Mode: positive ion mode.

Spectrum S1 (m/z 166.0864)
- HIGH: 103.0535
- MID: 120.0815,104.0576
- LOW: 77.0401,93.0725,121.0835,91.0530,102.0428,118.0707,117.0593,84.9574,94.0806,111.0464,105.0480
[M+H]+ of C9H11NO2; a weak lead is Phenylalanine, NC(Cc1ccccc1)C(=O)O or something close to it. (p = 0.53). Observed at 62 s.
Structure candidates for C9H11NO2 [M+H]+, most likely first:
- Phenylalanine, NC(Cc1ccccc1)C(=O)O (36%)
- something else (64%)
Assigned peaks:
- 91.0530 = C7H7+
- 103.0535 = C8H7+
- 120.0815 = C8H10N+

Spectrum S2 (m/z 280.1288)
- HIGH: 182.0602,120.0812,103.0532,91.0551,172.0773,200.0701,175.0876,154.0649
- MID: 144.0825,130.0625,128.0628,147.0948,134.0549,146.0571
[M+H]+ of C13H17N3O4; probably asparaginyl-phenylalanine, NC(=O)CC(N)C(=O)NC(Cc1ccccc1)C(=O)O or a near isomer. Likely class: Carboxylic acids and derivatives. (p = 0.83). Observed at 112 s.
Structure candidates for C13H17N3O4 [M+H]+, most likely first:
- asparaginyl-phenylalanine, NC(=O)CC(N)C(=O)NC(Cc1ccccc1)C(=O)O (46%)
- NC(=O)C(Cc1ccccc1)NC(=O)C(N)CC(=O)O (9%)
- something else (45%)
Assigned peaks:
- 91.0551 = C7H7+
- 103.0532 = C8H7+
- 120.0812 = C8H10N+
- 128.0628 = C10H8+•
- 134.0549 = C3H8N3O3+
- 154.0649 = C11H8N+
- 182.0602 = C12H8NO+
- 200.0701 = C12H10NO2+

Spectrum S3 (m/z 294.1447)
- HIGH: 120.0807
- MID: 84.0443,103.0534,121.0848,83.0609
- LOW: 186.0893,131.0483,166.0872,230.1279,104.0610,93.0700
[M+H]+ of C14H19N3O4; a weak lead is Gln-Phe, NC(=O)CCC(N)C(=O)NC(Cc1ccccc1)C(=O)O or something close to it. Likely class: Carboxylic acids and derivatives. (p = 0.68). Observed at 128 s.
Structure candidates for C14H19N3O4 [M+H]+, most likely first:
- Gln-Phe, NC(=O)CCC(N)C(=O)NC(Cc1ccccc1)C(=O)O (68%)
- something else (32%)
Assigned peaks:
- 83.0609 = C4H7N2+
- 84.0443 = C4H6NO+
- 103.0534 = C8H7+
- 120.0807 = C8H10N+

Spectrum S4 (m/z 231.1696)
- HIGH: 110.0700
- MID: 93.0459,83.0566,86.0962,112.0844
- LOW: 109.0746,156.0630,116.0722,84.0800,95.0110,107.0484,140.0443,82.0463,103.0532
Ion formula probably C11H23N2O3+. This spectrum alone may not be enough to confirm it. Observed at 142 s.

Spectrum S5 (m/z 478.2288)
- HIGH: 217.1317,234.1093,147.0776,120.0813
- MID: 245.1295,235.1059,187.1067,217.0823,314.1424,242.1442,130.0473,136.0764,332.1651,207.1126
Ion formula probably C22H32N5O7+. (p = 0.59). Observed at 144 s.
Structure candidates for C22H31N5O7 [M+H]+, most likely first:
- NC(=O)CCC(NC(=O)C(CO)NC(=O)C(Cc1ccccc1)NC(=O)C1CCCN1)C(=O)O (in silico) (12%)
- something else (88%)
Assigned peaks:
- 120.0813 = C8H10N+
- 136.0764 = C8H10NO+
- 147.0776 = C8H9N3+•
- 187.1067 = C8H15N2O3+
- 207.1126 = C11H15N2O2+
- 217.0823 = C8H13N2O5+
- 242.1442 = C6H20N5O5+
- 245.1295 = C14H17N2O2+
- 314.1424 = C21H18N2O+•

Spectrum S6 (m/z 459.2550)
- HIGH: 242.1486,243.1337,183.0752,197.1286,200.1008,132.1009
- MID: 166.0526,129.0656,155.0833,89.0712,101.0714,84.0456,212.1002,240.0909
Ion formula probably C19H35N6O7+. (p = 0.55). Observed at 145 s.
Assigned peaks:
- 89.0712 = C3H9N2O+
- 101.0714 = C4H9N2O+
- 129.0656 = C5H9N2O2+
- 132.1009 = C6H14NO2+
- 166.0526 = C11H6N2+•
- 183.0752 = C8H11N2O3+
- 197.1286 = C10H17N2O2+
- 200.1008 = C6H12N6O2+•
- 242.1486 = C11H20N3O3+

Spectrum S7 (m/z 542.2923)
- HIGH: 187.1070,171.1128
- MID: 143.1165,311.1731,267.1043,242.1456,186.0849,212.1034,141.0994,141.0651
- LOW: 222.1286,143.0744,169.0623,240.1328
Fragments with one fitting formula: 141.0651 C6H9N2O2+. Observed at 148 s.

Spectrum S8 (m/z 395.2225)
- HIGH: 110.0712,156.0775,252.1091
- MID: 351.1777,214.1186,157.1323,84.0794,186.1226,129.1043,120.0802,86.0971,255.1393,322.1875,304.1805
Fragments with one fitting formula: 120.0802 C8H10N+, 86.0971 C5H12N+, 84.0794 C5H10N+. Observed at 151 s.

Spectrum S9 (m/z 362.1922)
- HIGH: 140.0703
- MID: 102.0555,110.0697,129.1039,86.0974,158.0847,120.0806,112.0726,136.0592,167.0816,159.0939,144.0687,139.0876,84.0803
Fragments with one fitting formula: 120.0806 C8H10N+, 102.0555 C4H8NO2+, 86.0974 C5H12N+, 84.0803 C5H10N+. Observed at 152 s.

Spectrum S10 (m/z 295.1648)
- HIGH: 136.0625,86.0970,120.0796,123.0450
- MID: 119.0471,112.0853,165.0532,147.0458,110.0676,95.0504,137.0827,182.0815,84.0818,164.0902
[M+H]+ of C15H22N2O4; a weak lead is H-Leu-Tyr-OH, CC(C)CC(N)C(=O)NC(Cc1ccc(O)cc1)C(=O)O or something close to it. Likely class: Carboxylic acids and derivatives. (p = 0.62). Observed at 153 s.
Structure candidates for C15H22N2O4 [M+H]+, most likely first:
- H-Leu-Tyr-OH, CC(C)CC(N)C(=O)NC(Cc1ccc(O)cc1)C(=O)O (10%)
- Ile-Tyr, CCC(C)C(N)C(=O)NC(Cc1ccc(O)cc1)C(=O)O (4%)
- something else (86%)
Assigned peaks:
- 84.0818 = C5H10N+
- 86.0970 = C5H12N+
- 120.0796 = C8H10N+
- 123.0450 = C7H7O2+
- 136.0625 = C7H8N2O+•
- 137.0827 = C8H11NO+•
- 164.0902 = C6H14NO4+
- 165.0532 = C9H9O3+
- 182.0815 = C9H12NO3+

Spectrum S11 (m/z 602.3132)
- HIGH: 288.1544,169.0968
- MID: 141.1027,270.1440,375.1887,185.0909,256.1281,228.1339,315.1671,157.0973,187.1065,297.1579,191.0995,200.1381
Fragments with one fitting formula: 141.1027 C7H13N2O+. Observed at 153 s.

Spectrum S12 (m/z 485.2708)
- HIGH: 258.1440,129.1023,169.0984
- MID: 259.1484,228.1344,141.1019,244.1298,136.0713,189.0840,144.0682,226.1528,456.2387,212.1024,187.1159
Ion formula probably C21H37N6O7+. This ion alone may not settle the call. (p = 0.54). Observed at 154 s.
Assigned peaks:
- 129.1023 = C6H13N2O+
- 136.0713 = C3H10N3O3+
- 141.1019 = C7H13N2O+
- 144.0682 = C9H8N2+•
- 212.1024 = C9H14N3O3+
- 228.1344 = C10H18N3O3+
- 258.1440 = C11H20N3O4+

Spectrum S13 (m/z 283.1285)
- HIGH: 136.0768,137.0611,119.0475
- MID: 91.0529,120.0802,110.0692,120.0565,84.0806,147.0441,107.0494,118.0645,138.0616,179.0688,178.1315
Fragments with one fitting formula: 120.0802 C8H10N+, 118.0645 C8H8N+, 84.0806 C5H10N+. Observed at 155 s.

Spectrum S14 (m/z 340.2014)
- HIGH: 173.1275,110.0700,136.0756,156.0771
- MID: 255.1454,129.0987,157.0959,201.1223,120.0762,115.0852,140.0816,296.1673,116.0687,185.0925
Fragments with one fitting formula: 115.0852 C5H11N2O+. Observed at 155 s.

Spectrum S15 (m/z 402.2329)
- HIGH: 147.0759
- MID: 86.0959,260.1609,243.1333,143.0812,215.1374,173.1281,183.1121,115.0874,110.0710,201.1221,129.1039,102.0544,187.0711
Fragments with one fitting formula: 115.0874 C5H11N2O+, 102.0544 C4H8NO2+, 86.0959 C5H12N+. Observed at 156 s.

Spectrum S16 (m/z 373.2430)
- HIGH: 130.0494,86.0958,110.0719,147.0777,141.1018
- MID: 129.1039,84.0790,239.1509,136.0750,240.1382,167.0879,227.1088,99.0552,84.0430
Ion formula probably C17H33N4O5+. (p = 0.59). Observed at 157 s.
Structure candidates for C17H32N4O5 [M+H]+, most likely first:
- Ile-Ile-Gln, CCC(C)C(N)C(=O)NC(C(=O)NC(CCC(N)=O)C(=O)O)C(C)CC (38%)
- Ile-Leu-Gln, CCC(C)C(N)C(=O)NC(CC(C)C)C(=O)NC(CCC(N)=O)C(=O)O (5%)
- Leu-Ile-Gln, CCC(C)C(NC(=O)C(N)CC(C)C)C(=O)NC(CCC(N)=O)C(=O)O (3%)
- something else (54%)
Assigned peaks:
- 86.0958 = C5H12N+
- 99.0552 = C4H7N2O+
- 110.0719 = C5H8N3+
- 130.0494 = C5H8NO3+
- 136.0750 = C8H10NO+
- 141.1018 = C7H13N2O+
- 147.0777 = C8H9N3+•
- 239.1509 = C11H19N4O2+
- 240.1382 = C16H18NO+

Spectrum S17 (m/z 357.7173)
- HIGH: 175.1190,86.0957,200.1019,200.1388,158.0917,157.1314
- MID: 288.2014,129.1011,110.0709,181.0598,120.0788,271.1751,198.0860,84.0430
Fragments with one fitting formula: 86.0957 C5H12N+. Observed at 157 s.

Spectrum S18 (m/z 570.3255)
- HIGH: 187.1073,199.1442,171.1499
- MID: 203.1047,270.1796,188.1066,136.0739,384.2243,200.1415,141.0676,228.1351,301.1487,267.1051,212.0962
Ion C25H44N7O8+, likely [M+H]+ of C25H43N7O8; structure open. This scan alone may not settle the call. (p = 0.78). Observed at 158 s.
Assigned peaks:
- 171.1499 = C9H19N2O+
- 187.1073 = C8H15N2O3+
- 188.1066 = C12H14NO+
- 199.1442 = C10H19N2O2+
- 200.1415 = C14H18N+
- 270.1796 = C13H24N3O3+

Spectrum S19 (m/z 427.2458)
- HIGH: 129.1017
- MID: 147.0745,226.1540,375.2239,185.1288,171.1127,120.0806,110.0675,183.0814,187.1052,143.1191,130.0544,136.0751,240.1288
Fragments with one fitting formula: 120.0806 C8H10N+. Observed at 160 s.

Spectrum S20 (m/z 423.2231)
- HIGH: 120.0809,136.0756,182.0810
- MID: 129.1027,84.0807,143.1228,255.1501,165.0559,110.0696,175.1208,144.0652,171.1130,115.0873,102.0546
Ion formula probably C20H31N4O6+. (p = 0.52). Observed at 162 s.
Structure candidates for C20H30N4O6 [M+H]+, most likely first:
- Phe-Lys-Glu, NCCCCC(NC(=O)C(N)Cc1ccccc1)C(=O)NC(CCC(=O)O)C(=O)O (8%)
- phenylalanylglutamyllysine, NCCCCC(NC(=O)C(CCC(=O)O)NC(=O)C(N)Cc1ccccc1)C(=O)O (6%)
- something else (86%)
Assigned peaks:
- 84.0807 = C5H10N+
- 102.0546 = C4H8NO2+
- 115.0873 = C5H11N2O+
- 120.0809 = C8H10N+
- 129.1027 = C6H13N2O+
- 136.0756 = C8H10NO+
- 144.0652 = C6H10NO3+
- 165.0559 = C12H7N+•
- 171.1130 = C8H15N2O2+
- 182.0810 = C9H12NO3+
- 255.1501 = C16H19N2O+

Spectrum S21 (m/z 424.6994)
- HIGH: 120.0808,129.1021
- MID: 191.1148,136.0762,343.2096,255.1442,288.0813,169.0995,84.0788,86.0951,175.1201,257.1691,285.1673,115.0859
Fragments with one fitting formula: 136.0762 C8H10NO+, 120.0808 C8H10N+, 115.0859 C5H11N2O+, 86.0951 C5H12N+. Observed at 163 s.

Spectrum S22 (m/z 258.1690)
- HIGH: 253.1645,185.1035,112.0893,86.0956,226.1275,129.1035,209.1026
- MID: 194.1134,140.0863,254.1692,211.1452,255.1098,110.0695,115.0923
Fragments with one fitting formula: 86.0956 C5H12N+. Observed at 164 s.

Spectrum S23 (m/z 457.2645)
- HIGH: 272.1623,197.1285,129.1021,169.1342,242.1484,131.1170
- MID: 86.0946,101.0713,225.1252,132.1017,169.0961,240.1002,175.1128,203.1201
Fragments with one fitting formula: 169.1342 C9H17N2O+, 101.0713 C4H9N2O+. Observed at 166 s.

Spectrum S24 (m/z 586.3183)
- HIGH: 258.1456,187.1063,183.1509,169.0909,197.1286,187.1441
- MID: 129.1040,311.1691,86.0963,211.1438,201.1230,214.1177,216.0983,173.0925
Ion C25H44N7O9+, likely [M+H]+ of C25H43N7O9; structure open. This scan alone may not settle the call. (p = 0.72). Observed at 167 s.
Assigned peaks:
- 86.0963 = C5H12N+
- 173.0925 = C7H13N2O3+
- 187.1063 = C8H15N2O3+
- 187.1441 = C9H19N2O2+
- 197.1286 = C10H17N2O2+
- 201.1230 = C9H17N2O3+
- 211.1438 = C11H19N2O2+
- 214.1177 = C9H16N3O3+

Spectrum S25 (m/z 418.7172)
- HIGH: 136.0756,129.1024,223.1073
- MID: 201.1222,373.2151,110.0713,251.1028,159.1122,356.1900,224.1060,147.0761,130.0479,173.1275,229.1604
No confident match or formula. Observed at 168 s.

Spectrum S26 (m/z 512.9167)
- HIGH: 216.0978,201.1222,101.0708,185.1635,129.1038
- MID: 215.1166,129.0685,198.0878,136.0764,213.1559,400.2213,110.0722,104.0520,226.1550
Fragments with one fitting formula: 136.0764 C8H10NO+, 101.0708 C4H9N2O+. Observed at 168 s.

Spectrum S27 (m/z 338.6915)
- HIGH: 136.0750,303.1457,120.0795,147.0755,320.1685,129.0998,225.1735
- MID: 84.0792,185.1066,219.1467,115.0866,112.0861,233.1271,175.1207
Fragments with one fitting formula: 115.0866 C5H11N2O+. Observed at 170 s.

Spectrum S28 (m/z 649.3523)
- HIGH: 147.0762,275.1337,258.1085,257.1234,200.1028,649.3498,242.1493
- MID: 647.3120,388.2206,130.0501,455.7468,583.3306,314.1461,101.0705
Fragments with one fitting formula: 130.0501 C5H8NO3+, 101.0705 C4H9N2O+. Observed at 170 s.

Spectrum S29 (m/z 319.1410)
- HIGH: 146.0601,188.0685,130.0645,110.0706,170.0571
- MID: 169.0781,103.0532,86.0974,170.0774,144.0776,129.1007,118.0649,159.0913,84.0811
Ion formula probably C15H19N4O4+. (p = 0.56). Observed at 171 s.
Structure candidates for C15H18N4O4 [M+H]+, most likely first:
- NCC(=O)NC(Cc1c[nH]c2ccccc12)C(=O)NCC(=O)O (8%)
- NCC(=O)NCC(=O)NC(Cc1c[nH]c2ccccc12)C(=O)O (5%)
- Asn-Trp, NC(=O)CC(N)C(=O)NC(Cc1c[nH]c2ccccc12)C(=O)O (5%)
- something else (82%)
Assigned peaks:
- 84.0811 = C5H10N+
- 86.0974 = C5H12N+
- 103.0532 = C8H7+
- 110.0706 = C5H8N3+
- 118.0649 = C8H8N+
- 129.1007 = C6H13N2O+
- 130.0645 = C9H8N+
- 146.0601 = C9H8NO+
- 159.0913 = C10H11N2+
- 188.0685 = C9H8N4O+•

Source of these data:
Organism or sample type: Mus musculus
MS platform: maXis
Health: healthy
Method: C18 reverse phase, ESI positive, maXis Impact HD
Extract: methanol-water (7:3)
Material: stomach
Treatment: vehicle gavage
Background: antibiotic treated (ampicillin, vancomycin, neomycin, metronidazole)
Title: Antibiotic Mice All Tissue
Keywords: Antibiotics, Bile Acids, Mice tissue
